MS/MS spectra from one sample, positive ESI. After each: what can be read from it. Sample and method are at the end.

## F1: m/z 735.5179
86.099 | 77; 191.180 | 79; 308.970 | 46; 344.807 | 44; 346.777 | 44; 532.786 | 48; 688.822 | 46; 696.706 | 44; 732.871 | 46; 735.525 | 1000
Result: Best ion formula, uncertain: C37H76NaO12+. This ion alone may not settle the call. RT 452 s.

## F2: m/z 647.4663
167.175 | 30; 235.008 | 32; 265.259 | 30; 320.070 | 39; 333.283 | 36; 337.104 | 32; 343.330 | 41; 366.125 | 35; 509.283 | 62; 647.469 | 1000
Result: Best ion formula, uncertain: C33H68NaO10+. This ion alone may not settle the call. RT 455 s.

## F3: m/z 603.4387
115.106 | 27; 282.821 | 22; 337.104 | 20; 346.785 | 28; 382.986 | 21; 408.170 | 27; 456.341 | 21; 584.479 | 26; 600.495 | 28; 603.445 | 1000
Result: The ion is C31H64NaO9+. This ion alone may not settle the call. RT 457 s.

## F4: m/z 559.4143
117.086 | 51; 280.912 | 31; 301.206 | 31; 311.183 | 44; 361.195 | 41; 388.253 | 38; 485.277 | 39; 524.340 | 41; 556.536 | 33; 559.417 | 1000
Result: The ion is C29H60NaO8+. This ion alone may not settle the call. RT 457 s.

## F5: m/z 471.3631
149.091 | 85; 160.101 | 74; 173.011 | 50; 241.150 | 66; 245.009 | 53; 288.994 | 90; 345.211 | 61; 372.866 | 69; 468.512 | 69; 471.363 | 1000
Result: Best ion formula, uncertain: C25H52NaO6+. This ion alone may not settle the call. RT 459 s.

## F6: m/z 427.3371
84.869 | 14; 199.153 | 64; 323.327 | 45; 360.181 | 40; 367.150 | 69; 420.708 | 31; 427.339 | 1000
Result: The ion is C23H48NaO5+. This ion alone may not settle the call. RT 460 s.

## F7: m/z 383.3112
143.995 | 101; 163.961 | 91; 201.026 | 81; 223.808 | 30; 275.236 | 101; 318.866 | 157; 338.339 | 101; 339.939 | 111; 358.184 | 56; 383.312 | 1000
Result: Best ion formula, uncertain: C21H44NaO4+. This ion alone may not settle the call. RT 463 s.

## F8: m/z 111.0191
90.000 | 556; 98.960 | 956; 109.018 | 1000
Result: Best ion formula, uncertain: C2H8O3P+. A better scan would help confirm this. Some main peaks are unassigned, so the spectrum may be mixed. RT 472 s.

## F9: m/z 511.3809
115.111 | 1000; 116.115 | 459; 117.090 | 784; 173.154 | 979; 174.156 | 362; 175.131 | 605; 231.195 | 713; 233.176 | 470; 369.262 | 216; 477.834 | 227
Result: Formula: undetermined. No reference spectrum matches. RT 492 s.

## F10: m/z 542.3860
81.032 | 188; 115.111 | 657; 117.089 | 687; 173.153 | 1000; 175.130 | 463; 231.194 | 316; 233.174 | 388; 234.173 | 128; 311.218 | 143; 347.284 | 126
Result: Formula: undetermined. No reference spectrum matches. RT 502 s.

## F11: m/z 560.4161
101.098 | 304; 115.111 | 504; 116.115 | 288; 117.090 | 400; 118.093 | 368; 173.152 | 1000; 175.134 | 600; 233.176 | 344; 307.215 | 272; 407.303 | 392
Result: Ranked ion formulas (unconfirmed): C30H58NO8+ (score 0.19, explains 73%). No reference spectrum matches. RT 512 s.

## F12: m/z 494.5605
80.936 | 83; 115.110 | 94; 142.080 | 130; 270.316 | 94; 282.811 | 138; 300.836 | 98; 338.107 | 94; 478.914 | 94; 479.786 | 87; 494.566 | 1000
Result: Best ion formula, uncertain: C34H72N+. A better scan would help confirm this. RT 514 s.

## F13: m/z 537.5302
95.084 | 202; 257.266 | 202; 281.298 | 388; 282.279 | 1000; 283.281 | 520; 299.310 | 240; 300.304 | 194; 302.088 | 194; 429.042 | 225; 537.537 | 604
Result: The ion is C34H69N2O2+. A better scan would help confirm this. RT 529 s.

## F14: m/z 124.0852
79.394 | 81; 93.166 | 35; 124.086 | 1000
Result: Best ion formula, uncertain: C6H10N3+. A better scan would help confirm this. RT 540 s.

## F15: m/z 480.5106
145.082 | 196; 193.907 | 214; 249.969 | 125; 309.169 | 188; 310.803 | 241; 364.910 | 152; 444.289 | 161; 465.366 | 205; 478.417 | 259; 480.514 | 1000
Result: Best ion formula, uncertain: C32H66NO+. A better scan would help confirm this. Some main peaks are unassigned, so the spectrum may be mixed. RT 546 s.

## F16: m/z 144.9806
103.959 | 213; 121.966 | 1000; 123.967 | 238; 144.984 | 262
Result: Reads as inorganic or metal-containing ion. Confidence 0.80. RT 552 s.

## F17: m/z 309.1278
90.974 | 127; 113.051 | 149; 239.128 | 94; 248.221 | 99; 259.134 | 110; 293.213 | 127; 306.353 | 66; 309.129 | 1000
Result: Best ion formula, uncertain: C14H22NaO6+. This ion alone may not settle the call. RT 554 s.

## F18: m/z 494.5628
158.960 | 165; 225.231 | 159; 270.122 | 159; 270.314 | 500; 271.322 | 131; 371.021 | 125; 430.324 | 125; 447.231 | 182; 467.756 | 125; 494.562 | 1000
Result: Best ion formula, uncertain: C34H72N+. A better scan would help confirm this. RT 555 s.

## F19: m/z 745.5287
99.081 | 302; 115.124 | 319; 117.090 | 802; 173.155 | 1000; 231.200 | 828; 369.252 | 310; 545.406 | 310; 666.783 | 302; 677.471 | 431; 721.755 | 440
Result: Losses from the precursor: C5H8 to 677.471. Low-mass fragments fit 115.124 C6H15N2+. Formula: undetermined. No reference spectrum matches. RT 577 s.

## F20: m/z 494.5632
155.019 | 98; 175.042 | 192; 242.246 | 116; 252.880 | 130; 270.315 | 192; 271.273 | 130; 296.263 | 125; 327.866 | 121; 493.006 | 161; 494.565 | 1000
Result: Best ion formula, uncertain: C34H72N+. A better scan would help confirm this. RT 589 s.

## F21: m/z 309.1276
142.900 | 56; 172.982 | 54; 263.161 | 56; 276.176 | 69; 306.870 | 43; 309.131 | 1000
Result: Best ion formula, uncertain: C14H22NaO6+. This ion alone may not settle the call. RT 593 s.

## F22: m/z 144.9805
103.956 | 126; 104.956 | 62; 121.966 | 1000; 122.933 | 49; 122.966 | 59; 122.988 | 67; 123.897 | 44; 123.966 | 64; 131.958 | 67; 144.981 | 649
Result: Likely iron adduct ion: FeC3H7NO2+. A better scan would help confirm this. Confidence 0.92. RT 596 s.

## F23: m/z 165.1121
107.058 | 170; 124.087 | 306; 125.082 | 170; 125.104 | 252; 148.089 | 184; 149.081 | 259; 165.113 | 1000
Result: Best ion formula, uncertain: C8H13N4+. A better scan would help confirm this. Confidence 0.89. RT 597 s.
Peaks:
  165.113 = C8H13N4+ precursor
  149.081 = C7H9N4+ loss of CH4
  148.089 = C8H10N3+ loss of NH3
  125.082 = C5H9N4+ loss of C3H4
  124.087 = C6H10N3+ loss of C2H3N

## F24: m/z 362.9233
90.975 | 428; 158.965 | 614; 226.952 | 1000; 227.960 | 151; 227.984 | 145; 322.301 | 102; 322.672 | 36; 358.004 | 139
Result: Reads as inorganic or metal-containing ion. Confidence 0.80. RT 597 s.

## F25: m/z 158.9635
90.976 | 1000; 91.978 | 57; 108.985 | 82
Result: Likely salt cluster ion: C2H2O4Na3+. Confidence 0.97. RT 597 s.

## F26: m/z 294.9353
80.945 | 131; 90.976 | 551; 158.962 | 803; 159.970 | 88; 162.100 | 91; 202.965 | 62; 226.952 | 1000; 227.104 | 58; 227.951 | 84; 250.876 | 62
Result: Reads as inorganic or metal-containing ion. Confidence 0.80. RT 598 s.

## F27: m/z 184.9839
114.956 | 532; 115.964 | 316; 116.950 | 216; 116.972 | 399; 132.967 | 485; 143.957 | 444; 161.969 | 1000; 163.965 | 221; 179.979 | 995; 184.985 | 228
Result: Reads as inorganic or metal-containing ion. Confidence 0.80. RT 599 s.

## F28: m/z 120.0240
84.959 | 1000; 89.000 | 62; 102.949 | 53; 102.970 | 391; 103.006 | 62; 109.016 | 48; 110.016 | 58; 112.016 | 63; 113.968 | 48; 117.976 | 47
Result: Reads as inorganic or metal-containing ion. Confidence 0.80. RT 599 s.

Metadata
Organism or sample type: Homo sapiens
MS platform: maXis
Study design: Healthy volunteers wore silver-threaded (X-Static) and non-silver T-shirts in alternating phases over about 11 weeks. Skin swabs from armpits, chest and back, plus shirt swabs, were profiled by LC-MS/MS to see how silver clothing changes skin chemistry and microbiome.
Run details: clinical group: healthy; time: Week 5; material: skin swab, upper back; method: reverse phase C18, positive ESI, Maxis Impact II
Study: Lululemon clothes study
